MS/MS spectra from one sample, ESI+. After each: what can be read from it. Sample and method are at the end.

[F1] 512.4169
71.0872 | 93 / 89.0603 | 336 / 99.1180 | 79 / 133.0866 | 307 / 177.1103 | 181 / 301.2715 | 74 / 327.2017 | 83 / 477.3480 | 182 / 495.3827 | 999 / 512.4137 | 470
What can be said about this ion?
Ion formula C26H58NO8+; adduct and structure open. Elutes at 482 s.

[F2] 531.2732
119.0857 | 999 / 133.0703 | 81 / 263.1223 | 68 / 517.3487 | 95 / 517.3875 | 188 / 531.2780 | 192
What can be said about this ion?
Tentative composition C33H39O6+. This ion alone may not settle the call. (p = 0.84). Elutes at 482 s.
Annotated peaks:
531.2780 C33H39O6+ (precursor)
119.0857 C9H11+

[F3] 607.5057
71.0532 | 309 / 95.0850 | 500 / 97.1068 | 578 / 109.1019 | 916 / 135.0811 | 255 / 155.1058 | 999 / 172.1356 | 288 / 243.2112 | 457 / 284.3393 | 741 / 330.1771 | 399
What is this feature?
Fragments with one fitting formula: 109.1019 C8H13+. No formula scored well. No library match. Elutes at 482 s.

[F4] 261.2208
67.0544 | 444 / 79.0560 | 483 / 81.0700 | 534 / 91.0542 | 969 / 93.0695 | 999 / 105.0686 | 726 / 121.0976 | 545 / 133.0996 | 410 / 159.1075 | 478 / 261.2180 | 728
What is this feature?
Formula candidates: C18H29O+ 0.90. Under C18H29O+: fragment formulas: 105.0686 C8H9+, 93.0695 C7H9+, 91.0542 C7H7+, 81.0700 C6H9+, 79.0560 C6H7+, 67.0544 C5H7+. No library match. Elutes at 482 s.

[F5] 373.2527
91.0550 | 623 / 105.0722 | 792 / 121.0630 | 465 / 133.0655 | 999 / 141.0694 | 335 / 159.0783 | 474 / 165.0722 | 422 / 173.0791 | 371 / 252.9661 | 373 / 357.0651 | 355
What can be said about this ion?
Fragments with one fitting formula: 91.0550 C7H7+. Commonly read as 91.0550 (benzyl or tropylium), though other structures fit. No formula scored well. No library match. Elutes at 482 s.

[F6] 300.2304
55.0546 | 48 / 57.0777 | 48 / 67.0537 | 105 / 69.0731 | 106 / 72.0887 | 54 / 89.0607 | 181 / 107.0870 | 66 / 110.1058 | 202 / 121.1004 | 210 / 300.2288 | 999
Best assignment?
Ion formula C18H31NNaO+; adduct and structure open. This ion alone may not settle the call. Elutes at 483 s.

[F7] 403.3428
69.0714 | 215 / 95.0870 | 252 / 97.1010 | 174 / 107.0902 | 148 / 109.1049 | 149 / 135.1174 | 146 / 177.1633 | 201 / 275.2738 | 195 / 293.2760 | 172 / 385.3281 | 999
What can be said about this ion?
Tentative composition C23H47O5+. (p = 0.60). Elutes at 483 s.
Annotated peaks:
275.2738 C20H35+
177.1633 C13H21+
135.1174 C10H15+
97.1010 C7H13+
95.0870 C7H11+
69.0714 C5H9+
Possible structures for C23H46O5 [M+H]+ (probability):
[3-hydroxy-2,2-bis(hydroxymethyl)propyl] octadecanoate, CCCCCCCCCCCCCCCCCC(=O)OCC(CO)(CO)CO 0.18
1,3-dihydroxy-2,2-bis(hydroxymethyl)henicosan-4-one, CCCCCCCCCCCCCCCCCC(=O)C(O)C(CO)(CO)CO 0.04
not listed 0.78

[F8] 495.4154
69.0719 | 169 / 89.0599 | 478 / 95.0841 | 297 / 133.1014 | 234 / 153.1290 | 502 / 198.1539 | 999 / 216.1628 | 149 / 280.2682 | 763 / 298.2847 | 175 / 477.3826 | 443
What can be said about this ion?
Fragments with one fitting formula: 153.1290 C10H17O+, 89.0599 C4H9O2+. Commonly read as 89.0599 (polyethylene glycol unit), though other structures fit. No formula scored well. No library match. Elutes at 483 s.

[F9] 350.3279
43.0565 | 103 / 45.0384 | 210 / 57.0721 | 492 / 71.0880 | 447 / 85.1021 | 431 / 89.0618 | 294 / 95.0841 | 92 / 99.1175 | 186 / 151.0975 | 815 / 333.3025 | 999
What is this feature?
[M+NH4]+ of C19H40O4; a weak lead is 2-[2-(2-tridecoxyethoxy)ethoxy]ethanol, CCCCCCCCCCCCCOCCOCCOCCO or something close to it. Class: Organooxygen compounds. A better scan would help confirm this. (p = 0.53). Elutes at 483 s.
Annotated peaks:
333.3025 C19H41O4+ (NH3 lost)
151.0975 C6H15O4+
99.1175 C7H15+
85.1021 C6H13+
Possible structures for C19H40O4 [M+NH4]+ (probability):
2-[2-(2-tridecoxyethoxy)ethoxy]ethanol, CCCCCCCCCCCCCOCCOCCOCCO 0.53
2-[2-[2-(11-methyldodecoxy)ethoxy]ethoxy]ethanol, CC(C)CCCCCCCCCCOCCOCCOCCO 0.06
not listed 0.41

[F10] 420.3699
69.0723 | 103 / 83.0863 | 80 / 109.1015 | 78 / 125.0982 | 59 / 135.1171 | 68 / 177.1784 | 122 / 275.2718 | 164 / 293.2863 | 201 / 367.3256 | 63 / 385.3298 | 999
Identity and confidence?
A weak lead: MG 20:0;O, C23H46O5, [M+NH4]+. (p = 0.76). Elutes at 484 s.
Annotated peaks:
385.3298 C23H45O4+ (H2O + NH3 lost)
293.2863 C20H37O+
275.2718 C20H35+
135.1171 C10H15+
109.1015 C8H13+
83.0863 C6H11+

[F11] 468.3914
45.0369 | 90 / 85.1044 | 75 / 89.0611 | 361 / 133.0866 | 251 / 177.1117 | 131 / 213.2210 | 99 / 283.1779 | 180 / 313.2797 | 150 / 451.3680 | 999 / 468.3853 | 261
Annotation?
[M+NH4]+ of C24H50O7; a weak lead is Hexaethylene glycol monododecyl ether, CCCCCCCCCCCCOCCOCCOCCOCCOCCOCCO or something close to it. Class: Organooxygen compounds. (p = 0.67). Elutes at 484 s.
Annotated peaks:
468.3853 C24H54NO7+ (precursor)
451.3680 C24H51O7+ (NH3 lost)
283.1779 C12H27O7+
213.2210 C14H29O+
Possible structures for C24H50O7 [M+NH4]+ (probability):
Hexaethylene glycol monododecyl ether, CCCCCCCCCCCCOCCOCCOCCOCCOCCOCCO 0.67
not listed 0.33

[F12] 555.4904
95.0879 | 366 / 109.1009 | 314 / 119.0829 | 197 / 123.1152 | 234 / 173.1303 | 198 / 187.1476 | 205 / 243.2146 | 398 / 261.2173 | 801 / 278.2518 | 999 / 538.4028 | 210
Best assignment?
Tentative composition C36H63N2O2+. A better scan would help confirm this. Much of the strong signal is not assigned to this ion. Elutes at 484 s.

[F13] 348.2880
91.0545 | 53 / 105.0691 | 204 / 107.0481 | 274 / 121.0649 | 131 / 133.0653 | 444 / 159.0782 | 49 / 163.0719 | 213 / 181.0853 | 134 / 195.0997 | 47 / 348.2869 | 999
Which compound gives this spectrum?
Tentative composition C20H39NNaO2+. This ion alone may not settle the call. (p = 0.86). Elutes at 484 s.
Annotated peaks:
348.2869 C20H39NNaO2+ (precursor)
163.0719 C8H12NaO2+
121.0649 C8H9O+
91.0545 C7H7+

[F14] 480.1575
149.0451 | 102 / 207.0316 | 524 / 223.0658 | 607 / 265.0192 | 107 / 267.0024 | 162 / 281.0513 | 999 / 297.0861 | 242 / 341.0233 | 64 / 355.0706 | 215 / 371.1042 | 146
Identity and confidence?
No formula scored well. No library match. Elutes at 485 s.

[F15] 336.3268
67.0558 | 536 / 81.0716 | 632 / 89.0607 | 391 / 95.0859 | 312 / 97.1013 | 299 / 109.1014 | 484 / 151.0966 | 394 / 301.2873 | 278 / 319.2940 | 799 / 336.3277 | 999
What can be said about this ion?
Ion formula C22H42NO+; adduct and structure open. (p = 0.99). Elutes at 485 s.
Annotated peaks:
336.3277 C22H42NO+ (precursor)
301.2873 C22H37+ (H2O + NH3 lost)
109.1014 C8H13+
97.1013 C7H13+
95.0859 C7H11+
81.0716 C6H9+
67.0558 C5H7+

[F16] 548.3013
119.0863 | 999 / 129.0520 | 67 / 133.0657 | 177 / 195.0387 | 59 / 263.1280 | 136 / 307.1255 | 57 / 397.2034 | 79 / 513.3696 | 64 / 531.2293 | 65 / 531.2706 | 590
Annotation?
C33H42NO6+; most likely C33H38O6 as [M+NH4]+. No structure assigned. (p = 0.86). Elutes at 485 s.
Annotated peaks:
531.2706 C33H39O6+ (NH3 lost)
397.2034 C24H29O5+
263.1280 C15H19O4+
133.0657 C9H9O+
119.0863 C9H11+

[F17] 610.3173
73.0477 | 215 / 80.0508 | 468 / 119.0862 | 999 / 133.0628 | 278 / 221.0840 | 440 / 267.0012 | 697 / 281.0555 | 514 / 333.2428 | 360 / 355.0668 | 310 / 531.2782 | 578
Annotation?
Fragments with one fitting formula: 119.0862 C9H11+, 80.0508 C5H6N+. No formula scored well. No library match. Elutes at 486 s.

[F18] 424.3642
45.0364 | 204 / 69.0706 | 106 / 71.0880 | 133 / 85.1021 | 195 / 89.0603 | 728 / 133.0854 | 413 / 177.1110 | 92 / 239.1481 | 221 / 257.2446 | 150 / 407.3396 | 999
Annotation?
[M+NH4]+ of C22H46O6; probably Laureth-5, CCCCCCCCCCCCOCCOCCOCCOCCOCCO or a near isomer. Class: Organooxygen compounds. (p = 0.78). Elutes at 486 s.
Annotated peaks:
407.3396 C22H47O6+ (NH3 lost)
239.1481 C10H23O6+
85.1021 C6H13+
69.0706 C5H9+
Possible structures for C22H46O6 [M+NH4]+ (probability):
Laureth-5, CCCCCCCCCCCCOCCOCCOCCOCCOCCO 0.78
not listed 0.22

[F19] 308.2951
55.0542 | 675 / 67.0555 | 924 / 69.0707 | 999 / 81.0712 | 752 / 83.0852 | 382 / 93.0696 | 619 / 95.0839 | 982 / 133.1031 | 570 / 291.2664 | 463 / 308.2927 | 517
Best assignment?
C20H38NO+; most likely C20H37NO as [M+H]+. No structure assigned. (p = 0.73). Elutes at 487 s.
Annotated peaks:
308.2927 C20H38NO+ (precursor)
291.2664 C20H35O+ (NH3 lost)
133.1031 C10H13+
93.0696 C7H9+
83.0852 C6H11+
81.0712 C6H9+
69.0707 C5H9+
67.0555 C5H7+
55.0542 C4H7+

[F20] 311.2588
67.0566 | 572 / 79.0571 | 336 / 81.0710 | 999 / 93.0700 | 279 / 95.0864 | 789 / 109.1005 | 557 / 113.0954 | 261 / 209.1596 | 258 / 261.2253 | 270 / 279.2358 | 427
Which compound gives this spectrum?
Ion formula C19H35O3+; adduct and structure open. A better scan would help confirm this. (p = 0.98). Elutes at 487 s.
Annotated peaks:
113.0954 C7H13O+
109.1005 C8H13+
95.0864 C7H11+
93.0700 C7H9+
81.0710 C6H9+
Possible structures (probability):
S-Methoprene, COC(C)(C)CCCC(C)CC=CC(C)=CC(=O)OC(C)C as [M+H]+ 0.06
Avocadene 1-acetate, C=CCCCCCCCCCCCC(O)CC(O)COC(C)=O as [M+H-H2O]+ 0.05
not listed 0.89

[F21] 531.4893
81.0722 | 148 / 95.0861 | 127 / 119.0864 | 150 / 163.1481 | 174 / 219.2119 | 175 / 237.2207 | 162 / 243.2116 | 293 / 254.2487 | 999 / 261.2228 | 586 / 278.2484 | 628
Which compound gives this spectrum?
Fragments with one fitting formula: 119.0864 C9H11+, 95.0861 C7H11+. Formula candidates: C34H63N2O2+ 0.31. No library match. Elutes at 487 s.

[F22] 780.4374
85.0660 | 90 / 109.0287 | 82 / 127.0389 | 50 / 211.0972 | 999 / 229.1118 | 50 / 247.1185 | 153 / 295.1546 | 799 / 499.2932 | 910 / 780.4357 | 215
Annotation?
[M+NH4]+ of C37H62O16; a weak lead is CCC(C)C(=O)OC1C(COC(=O)CC(C)C)OC(COC(=O)CC(C)C)(OC2OC(CO)C(O)C(O)C2OC(=O)CC(C)C)C1OC(=O)CC(C)C or something close to it. Class: Saccharolipids. (p = 0.52). Elutes at 487 s.
Annotated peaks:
780.4357 C37H66NO16+ (precursor)
499.2932 C26H43O9+
295.1546 C16H23O5+
247.1185 C11H19O6+
211.0972 C11H15O4+
127.0389 C6H7O3+
109.0287 C6H5O2+
85.0660 C5H9O+
Possible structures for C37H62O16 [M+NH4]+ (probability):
CC(C)CC(=O)OCC1OC(COC(=O)CC(C)C)(OC2OC(CO)C(O)C(O)C2OC(=O)CC(C)C)C(OC(=O)CC(C)C)C1OC(=O)CC(C)C 0.07
CCC(C)C(=O)OC1C(COC(=O)CC(C)C)OC(COC(=O)CC(C)C)(OC2OC(CO)C(O)C(O)C2OC(=O)CC(C)C)C1OC(=O)CC(C)C 0.05
CCC(C)C(=O)OCC1(OC2OC(CO)C(O)C(O)C2OC(=O)CC(C)C)OC(COC(=O)CC(C)C)C(OC(=O)CC(C)C)C1OC(=O)CC(C)C 0.04
not listed 0.84

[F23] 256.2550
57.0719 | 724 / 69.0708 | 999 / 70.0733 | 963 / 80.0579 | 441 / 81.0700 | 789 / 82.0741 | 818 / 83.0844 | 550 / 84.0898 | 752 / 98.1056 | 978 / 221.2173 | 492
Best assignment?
Losses from the precursor: H2O + NH3 to 221.2173. No formula scored well. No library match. Elutes at 487 s.

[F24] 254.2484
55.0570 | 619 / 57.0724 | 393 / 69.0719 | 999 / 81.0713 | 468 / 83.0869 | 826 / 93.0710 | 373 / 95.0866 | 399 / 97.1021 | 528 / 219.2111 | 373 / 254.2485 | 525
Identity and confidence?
Ion formula C16H32NO+; adduct and structure open. (p = 1.00). Elutes at 489 s.
Annotated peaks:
254.2485 C16H32NO+ (precursor)
219.2111 C16H27+ (H2O + NH3 lost)
97.1021 C7H13+
95.0866 C7H11+
93.0710 C7H9+
83.0869 C6H11+
81.0713 C6H9+

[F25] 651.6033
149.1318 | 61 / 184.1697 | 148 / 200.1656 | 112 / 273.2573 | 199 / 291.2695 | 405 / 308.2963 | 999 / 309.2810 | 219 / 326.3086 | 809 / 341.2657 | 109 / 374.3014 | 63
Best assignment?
Tentative composition C40H79N2O4+. (p = 0.84). Elutes at 491 s.
Annotated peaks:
326.3086 C20H40NO2+
309.2810 C20H37O2+
308.2963 C20H38NO+
291.2695 C20H35O+
273.2573 C20H33+
200.1656 C11H22NO2+
184.1697 C11H22NO+
149.1318 C11H17+

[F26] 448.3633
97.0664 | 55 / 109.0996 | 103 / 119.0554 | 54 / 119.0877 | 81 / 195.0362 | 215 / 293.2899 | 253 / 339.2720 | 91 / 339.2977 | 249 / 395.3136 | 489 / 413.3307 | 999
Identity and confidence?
[M+NH4]+ of C24H46O6; a weak lead is Sorbitan stearate, CCCCCCCCCCCCCCCCCC(=O)OCC(O)C1OCC(O)C1O or something close to it. A better scan would help confirm this. (p = 0.53). Elutes at 493 s.
Annotated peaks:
413.3307 C24H45O5+ (H2O + NH3 lost)
395.3136 C24H43O4+ (2 H2O + NH3 lost)
97.0664 C6H9O+
Possible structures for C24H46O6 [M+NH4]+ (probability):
Sorbitan stearate, CCCCCCCCCCCCCCCCCC(=O)OCC(O)C1OCC(O)C1O 0.53
Diglyceryl monooleate, CCCCCCCCC=CCCCCCCCC(=O)OCC(O)COCC(O)CO 0.03
not listed 0.44

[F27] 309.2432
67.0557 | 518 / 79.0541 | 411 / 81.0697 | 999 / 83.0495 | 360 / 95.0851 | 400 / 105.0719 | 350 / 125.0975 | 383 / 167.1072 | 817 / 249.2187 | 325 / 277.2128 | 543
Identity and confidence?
A weak lead: FA 18:3;O methyl ester, C19H32O3, [M+H]+. (p = 0.60). Elutes at 494 s.
Annotated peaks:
167.1072 C10H15O2+
125.0975 C8H13O+
95.0851 C7H11+
83.0495 C5H7O+
81.0697 C6H9+
79.0541 C6H7+
67.0557 C5H7+

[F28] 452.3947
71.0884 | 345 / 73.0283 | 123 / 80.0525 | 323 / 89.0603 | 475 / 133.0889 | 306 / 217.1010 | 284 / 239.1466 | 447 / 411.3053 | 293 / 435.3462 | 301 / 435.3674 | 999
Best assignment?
Tentative composition C24H54NO6+. (p = 0.53). Elutes at 494 s.
Annotated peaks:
435.3674 C24H51O6+ (NH3 lost)
73.0283 C3H5O2+

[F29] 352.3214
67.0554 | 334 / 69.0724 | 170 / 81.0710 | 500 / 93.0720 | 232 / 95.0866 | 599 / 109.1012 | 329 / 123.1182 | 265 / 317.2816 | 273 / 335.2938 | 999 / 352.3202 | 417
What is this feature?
C22H42NO2+; most likely C22H38O2 as [M+NH4]+. No structure assigned. Class: Fatty Acyls. (p = 0.89). Elutes at 494 s.
Annotated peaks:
352.3202 C22H42NO2+ (precursor)
335.2938 C22H39O2+ (NH3 lost)
317.2816 C22H37O+ (H2O + NH3 lost)
123.1182 C9H15+
109.1012 C8H13+
95.0866 C7H11+
81.0710 C6H9+
67.0554 C5H7+

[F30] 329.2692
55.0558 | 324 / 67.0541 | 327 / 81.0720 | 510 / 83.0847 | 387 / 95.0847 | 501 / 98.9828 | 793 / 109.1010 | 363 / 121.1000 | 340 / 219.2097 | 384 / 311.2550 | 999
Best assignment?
Ion formula C19H37O4+; adduct and structure open. Class: Glycerolipids. (p = 0.99). Elutes at 495 s.
Annotated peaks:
219.2097 C16H27+
121.1000 C9H13+
109.1010 C8H13+
95.0847 C7H11+
83.0847 C6H11+
67.0541 C5H7+
55.0558 C4H7+

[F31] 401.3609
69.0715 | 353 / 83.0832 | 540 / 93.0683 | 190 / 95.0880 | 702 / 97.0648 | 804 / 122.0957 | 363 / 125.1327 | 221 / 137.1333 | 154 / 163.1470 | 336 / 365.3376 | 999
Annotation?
Tentative composition C24H49O4+. A better scan would help confirm this. Elutes at 496 s.

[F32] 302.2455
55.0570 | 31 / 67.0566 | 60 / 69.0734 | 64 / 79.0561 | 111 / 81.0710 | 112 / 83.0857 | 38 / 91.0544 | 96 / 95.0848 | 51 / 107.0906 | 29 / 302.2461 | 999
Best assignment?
A weak lead: FA 18:2 amide, C18H33NO, [M+Na]+. This ion alone may not settle the call. (p = 0.62). Elutes at 496 s.
Annotated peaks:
302.2461 C18H33NNaO+ (precursor)
91.0544 C7H7+
83.0857 C6H11+
81.0710 C6H9+

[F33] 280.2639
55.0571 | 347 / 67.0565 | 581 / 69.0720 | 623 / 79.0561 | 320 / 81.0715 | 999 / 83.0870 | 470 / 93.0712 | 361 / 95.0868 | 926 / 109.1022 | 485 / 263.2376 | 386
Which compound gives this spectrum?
Ion formula C18H34NO+; adduct and structure open. Class: Fatty Acyls. (p = 1.00). Elutes at 497 s.
Annotated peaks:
263.2376 C18H31O+ (NH3 lost)
109.1022 C8H13+
95.0868 C7H11+
93.0712 C7H9+
83.0870 C6H11+
81.0715 C6H9+

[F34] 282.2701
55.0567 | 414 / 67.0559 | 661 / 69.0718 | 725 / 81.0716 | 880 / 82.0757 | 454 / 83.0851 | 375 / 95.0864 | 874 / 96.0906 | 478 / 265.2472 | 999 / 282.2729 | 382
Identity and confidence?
Tentative composition C18H34NO+. The selected precursor is its M+2 isotope peak. Elutes at 497 s.

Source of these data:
Source given for the study: unidentified soil organisms
Acquired on: TripleTOF 5600
Material: soil
Method: positive mode, TripleTOF 5600
Title: Nitrogen deposition soil samples
